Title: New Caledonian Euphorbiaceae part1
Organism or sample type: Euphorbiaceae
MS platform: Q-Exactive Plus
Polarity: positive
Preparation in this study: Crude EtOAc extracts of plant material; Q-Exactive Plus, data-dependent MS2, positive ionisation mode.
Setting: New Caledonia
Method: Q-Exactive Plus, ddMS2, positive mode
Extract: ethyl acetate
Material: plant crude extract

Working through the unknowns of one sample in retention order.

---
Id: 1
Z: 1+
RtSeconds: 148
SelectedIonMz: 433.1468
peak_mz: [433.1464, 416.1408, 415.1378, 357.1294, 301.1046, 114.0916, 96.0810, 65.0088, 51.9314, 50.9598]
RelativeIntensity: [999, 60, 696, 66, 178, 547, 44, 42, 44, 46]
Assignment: Small ions: 114.0916 C6H12NO+, 96.0810 C6H10N+.

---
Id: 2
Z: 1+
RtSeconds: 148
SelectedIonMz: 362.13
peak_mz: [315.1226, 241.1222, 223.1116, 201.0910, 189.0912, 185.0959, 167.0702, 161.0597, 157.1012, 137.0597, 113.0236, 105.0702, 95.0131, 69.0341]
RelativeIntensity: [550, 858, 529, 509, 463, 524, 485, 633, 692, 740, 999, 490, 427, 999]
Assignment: Small ions: 157.1012 C12H13+, 113.0236 C5H5O3+, 105.0702 C8H9+, 95.0131 C5H3O2+, 69.0341 C4H5O+.

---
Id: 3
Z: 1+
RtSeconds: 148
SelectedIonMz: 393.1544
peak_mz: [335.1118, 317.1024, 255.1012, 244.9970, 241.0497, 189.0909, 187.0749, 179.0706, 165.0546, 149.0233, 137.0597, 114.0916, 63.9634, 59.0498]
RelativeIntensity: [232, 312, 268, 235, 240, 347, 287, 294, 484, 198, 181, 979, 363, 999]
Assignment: Small ions: 114.0916 C6H12NO+.

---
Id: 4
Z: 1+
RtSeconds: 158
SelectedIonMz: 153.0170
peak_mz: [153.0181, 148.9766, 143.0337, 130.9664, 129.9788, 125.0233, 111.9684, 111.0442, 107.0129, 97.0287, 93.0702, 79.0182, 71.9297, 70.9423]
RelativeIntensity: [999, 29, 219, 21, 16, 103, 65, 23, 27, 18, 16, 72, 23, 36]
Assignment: Small ions: 125.0233 C6H5O3+, 97.0287 C5H5O2+, 79.0182 C5H3O+.

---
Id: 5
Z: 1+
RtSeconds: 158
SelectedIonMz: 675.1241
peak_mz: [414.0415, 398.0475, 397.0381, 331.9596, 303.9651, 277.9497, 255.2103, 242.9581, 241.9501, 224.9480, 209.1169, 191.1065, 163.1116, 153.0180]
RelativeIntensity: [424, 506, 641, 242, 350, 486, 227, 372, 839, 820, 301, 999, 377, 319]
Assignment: Small ions: 163.1116 C11H15O+.

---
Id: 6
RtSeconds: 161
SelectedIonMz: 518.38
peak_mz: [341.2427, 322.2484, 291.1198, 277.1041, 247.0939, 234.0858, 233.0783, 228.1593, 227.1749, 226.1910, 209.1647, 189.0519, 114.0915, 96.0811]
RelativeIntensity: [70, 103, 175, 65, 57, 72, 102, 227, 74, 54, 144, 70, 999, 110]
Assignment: Small ions: 114.0915 C6H12NO+, 96.0811 C6H10N+.

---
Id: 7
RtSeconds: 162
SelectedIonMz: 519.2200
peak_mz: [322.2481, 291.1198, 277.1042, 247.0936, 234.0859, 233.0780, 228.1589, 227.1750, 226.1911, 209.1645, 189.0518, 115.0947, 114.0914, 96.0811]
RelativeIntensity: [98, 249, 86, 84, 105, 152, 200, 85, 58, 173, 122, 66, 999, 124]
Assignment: Small ions: 114.0914 C6H12NO+, 96.0811 C6H10N+.

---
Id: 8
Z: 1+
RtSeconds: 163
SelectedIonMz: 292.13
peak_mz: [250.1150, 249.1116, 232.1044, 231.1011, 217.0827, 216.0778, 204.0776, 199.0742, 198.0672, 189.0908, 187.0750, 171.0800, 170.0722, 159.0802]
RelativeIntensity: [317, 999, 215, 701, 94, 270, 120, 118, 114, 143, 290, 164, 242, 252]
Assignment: Probably not a sample metabolite as such: calcium adduct ion, CaC10H24N2O5+.

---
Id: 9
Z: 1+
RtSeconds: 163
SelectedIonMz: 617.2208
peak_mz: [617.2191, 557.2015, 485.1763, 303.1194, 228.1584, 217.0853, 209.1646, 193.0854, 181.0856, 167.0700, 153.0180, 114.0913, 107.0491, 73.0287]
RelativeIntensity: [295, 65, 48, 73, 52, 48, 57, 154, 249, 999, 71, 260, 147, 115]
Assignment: Small ions: 114.0913 C6H12NO+, 107.0491 C7H7O+, 73.0287 C3H5O2+.

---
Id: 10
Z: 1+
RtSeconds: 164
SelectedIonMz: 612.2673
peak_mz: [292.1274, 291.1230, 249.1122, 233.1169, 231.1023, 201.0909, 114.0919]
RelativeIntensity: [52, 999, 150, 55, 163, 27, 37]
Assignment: Unknown.

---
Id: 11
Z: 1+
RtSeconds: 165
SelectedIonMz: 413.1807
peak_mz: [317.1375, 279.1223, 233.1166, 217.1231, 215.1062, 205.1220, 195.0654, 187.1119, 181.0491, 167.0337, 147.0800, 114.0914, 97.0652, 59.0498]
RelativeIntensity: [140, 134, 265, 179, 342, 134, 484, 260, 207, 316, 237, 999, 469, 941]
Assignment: Small ions: 114.0914 C6H12NO+, 97.0652 C6H9O+, 59.0498 C3H7O+.

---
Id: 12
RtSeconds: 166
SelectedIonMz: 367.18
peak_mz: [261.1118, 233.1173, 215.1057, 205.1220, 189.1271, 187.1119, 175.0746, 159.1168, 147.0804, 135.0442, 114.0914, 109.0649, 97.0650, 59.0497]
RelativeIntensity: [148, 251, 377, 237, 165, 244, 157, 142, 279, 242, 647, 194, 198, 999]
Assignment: Small ions: 159.1168 C12H15+, 114.0914 C6H12NO+, 109.0649 C7H9O+, 97.0650 C6H9O+, 59.0497 C3H7O+.

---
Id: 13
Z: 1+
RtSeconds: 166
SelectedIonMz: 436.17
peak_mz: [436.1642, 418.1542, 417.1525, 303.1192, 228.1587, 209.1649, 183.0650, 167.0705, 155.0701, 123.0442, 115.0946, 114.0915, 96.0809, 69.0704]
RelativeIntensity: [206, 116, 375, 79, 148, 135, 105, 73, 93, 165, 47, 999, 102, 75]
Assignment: Small ions: 155.0701 C8H11O3+, 123.0442 C7H7O2+, 114.0915 C6H12NO+, 96.0809 C6H10N+, 69.0704 C5H9+.

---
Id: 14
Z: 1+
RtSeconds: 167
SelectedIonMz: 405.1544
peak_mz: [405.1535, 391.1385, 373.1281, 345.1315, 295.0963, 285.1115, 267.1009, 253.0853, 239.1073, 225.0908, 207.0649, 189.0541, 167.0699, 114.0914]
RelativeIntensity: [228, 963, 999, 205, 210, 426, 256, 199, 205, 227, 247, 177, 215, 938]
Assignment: Small ions: 114.0914 C6H12NO+.

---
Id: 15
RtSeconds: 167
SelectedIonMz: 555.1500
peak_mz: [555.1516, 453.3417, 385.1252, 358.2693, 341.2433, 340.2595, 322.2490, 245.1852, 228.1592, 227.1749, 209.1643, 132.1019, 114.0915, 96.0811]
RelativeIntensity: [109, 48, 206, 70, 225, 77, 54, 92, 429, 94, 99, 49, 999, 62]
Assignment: Small ions: 114.0915 C6H12NO+, 96.0811 C6H10N+.

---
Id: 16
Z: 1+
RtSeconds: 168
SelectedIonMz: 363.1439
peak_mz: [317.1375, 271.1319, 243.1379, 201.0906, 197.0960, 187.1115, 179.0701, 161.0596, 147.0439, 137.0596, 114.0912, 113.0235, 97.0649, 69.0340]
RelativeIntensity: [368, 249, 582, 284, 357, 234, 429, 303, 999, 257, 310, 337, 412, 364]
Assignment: Small ions: 114.0912 C6H12NO+, 113.0235 C5H5O3+, 97.0649 C6H9O+, 69.0340 C4H5O+.

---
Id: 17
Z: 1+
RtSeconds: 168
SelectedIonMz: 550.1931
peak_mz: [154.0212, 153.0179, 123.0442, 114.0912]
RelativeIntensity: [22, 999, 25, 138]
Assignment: Small ions: 114.0912 C6H12NO+.

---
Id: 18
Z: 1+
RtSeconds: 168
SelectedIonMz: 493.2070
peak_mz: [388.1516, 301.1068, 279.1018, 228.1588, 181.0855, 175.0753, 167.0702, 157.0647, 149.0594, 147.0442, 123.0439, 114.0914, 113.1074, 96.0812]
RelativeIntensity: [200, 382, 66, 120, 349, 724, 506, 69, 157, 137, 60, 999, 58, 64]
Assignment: Small ions: 123.0439 C7H7O2+, 114.0914 C6H12NO+, 113.1074 C6H13N2+, 96.0812 C6H10N+.

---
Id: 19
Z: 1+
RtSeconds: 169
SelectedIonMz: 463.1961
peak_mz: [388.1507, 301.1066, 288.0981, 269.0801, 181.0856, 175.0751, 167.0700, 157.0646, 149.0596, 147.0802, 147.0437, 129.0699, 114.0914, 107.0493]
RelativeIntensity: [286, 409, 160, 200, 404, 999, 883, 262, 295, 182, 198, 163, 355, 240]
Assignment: Small ions: 129.0699 C10H9+, 114.0914 C6H12NO+, 107.0493 C7H7O+.

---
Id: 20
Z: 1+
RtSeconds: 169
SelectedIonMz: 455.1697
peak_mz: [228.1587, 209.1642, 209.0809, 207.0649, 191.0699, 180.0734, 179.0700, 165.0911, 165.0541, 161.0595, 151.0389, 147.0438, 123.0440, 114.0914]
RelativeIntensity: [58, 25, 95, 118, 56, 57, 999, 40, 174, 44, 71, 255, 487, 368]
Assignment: Small ions: 123.0440 C7H7O2+, 114.0914 C6H12NO+.

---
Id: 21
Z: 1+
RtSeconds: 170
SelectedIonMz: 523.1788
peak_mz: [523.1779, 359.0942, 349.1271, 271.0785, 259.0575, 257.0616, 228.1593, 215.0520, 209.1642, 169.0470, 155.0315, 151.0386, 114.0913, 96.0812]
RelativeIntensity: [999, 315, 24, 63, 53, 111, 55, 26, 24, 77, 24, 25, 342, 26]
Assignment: Small ions: 114.0913 C6H12NO+, 96.0812 C6H10N+.

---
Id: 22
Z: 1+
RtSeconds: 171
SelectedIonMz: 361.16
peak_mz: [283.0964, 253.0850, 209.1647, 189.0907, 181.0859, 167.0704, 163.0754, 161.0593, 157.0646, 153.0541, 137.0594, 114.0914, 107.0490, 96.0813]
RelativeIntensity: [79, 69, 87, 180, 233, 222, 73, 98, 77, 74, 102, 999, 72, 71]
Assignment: Small ions: 114.0914 C6H12NO+, 107.0490 C7H7O+, 96.0813 C6H10N+.

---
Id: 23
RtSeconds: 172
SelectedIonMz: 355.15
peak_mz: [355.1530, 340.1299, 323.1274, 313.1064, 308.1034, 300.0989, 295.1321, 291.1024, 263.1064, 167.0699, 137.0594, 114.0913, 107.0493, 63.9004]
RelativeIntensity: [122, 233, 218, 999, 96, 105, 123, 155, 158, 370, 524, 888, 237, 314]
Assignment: Small ions: 114.0913 C6H12NO+, 107.0493 C7H7O+.

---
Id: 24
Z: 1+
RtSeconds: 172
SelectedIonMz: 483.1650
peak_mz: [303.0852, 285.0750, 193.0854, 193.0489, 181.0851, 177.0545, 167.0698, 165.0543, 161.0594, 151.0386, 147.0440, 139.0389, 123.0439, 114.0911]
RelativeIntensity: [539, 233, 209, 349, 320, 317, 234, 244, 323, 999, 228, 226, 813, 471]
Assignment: Small ions: 139.0389 C7H7O3+, 123.0439 C7H7O2+, 114.0911 C6H12NO+.

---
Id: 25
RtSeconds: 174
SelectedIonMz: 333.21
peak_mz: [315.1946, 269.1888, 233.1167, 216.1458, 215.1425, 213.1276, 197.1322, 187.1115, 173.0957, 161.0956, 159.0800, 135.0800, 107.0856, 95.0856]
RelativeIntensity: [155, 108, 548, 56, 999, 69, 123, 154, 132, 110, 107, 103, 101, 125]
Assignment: Probably not a sample metabolite as such: calcium adduct ion, CaC16H36NOCl+.

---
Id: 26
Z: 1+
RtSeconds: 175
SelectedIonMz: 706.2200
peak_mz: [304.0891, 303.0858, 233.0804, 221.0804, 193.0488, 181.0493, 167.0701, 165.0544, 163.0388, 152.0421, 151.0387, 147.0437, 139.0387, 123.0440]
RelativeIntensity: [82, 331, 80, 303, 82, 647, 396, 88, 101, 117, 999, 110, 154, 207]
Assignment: Small ions: 139.0387 C7H7O3+, 123.0440 C7H7O2+.

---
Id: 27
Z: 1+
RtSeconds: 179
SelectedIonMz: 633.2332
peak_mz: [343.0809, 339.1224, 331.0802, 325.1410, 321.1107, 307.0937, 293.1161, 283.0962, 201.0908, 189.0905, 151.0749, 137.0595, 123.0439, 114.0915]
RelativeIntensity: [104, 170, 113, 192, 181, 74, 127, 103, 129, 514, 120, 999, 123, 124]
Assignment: Small ions: 123.0439 C7H7O2+, 114.0915 C6H12NO+.

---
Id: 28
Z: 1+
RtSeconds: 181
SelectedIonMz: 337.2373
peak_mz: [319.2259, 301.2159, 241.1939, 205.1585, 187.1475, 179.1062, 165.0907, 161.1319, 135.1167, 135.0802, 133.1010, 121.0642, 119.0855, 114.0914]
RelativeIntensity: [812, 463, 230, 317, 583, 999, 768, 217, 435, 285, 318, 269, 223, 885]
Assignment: Small ions: 135.0802 C9H11O+, 119.0855 C9H11+, 114.0914 C6H12NO+.

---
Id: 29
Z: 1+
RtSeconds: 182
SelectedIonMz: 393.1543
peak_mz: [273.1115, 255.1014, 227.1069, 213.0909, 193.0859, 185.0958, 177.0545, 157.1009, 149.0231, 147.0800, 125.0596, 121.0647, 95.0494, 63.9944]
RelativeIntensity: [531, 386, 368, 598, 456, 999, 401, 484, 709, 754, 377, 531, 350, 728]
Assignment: Small ions: 157.1009 C12H13+, 125.0596 C7H9O2+, 121.0647 C8H9O+, 95.0494 C6H7O+.
